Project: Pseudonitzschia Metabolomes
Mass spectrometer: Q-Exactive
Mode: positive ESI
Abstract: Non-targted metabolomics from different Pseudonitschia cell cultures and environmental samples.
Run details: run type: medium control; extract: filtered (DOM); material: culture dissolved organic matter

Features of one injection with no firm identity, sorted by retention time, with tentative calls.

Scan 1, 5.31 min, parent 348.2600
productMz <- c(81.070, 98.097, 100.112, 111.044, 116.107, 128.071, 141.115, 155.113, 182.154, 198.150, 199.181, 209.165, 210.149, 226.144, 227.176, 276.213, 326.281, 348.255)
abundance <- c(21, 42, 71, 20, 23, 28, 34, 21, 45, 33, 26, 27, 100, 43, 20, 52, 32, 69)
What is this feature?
Low-mass fragments fit 128.071 C6H10NO2+, 116.107 C6H14NO+, 111.044 C6H7O2+, 100.112 C6H14N+, 98.097 C6H12N+, 81.070 C6H9+. No confident formula. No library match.

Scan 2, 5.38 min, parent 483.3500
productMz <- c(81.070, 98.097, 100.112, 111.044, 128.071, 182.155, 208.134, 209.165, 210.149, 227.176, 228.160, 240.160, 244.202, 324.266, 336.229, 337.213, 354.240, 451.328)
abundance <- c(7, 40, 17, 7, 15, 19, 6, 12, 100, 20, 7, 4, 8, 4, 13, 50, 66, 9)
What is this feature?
Low-mass fragments fit 128.071 C6H10NO2+, 111.044 C6H7O2+, 100.112 C6H14N+, 98.097 C6H12N+, 81.070 C6H9+. No confident formula. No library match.

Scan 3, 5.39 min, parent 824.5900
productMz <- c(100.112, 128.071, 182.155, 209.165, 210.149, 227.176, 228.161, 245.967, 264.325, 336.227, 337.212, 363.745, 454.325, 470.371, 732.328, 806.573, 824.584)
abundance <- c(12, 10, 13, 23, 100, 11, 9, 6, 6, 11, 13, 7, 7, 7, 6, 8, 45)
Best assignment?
Low-mass fragments fit 128.071 C6H10NO2+, 100.112 C6H14N+. No confident formula. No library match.
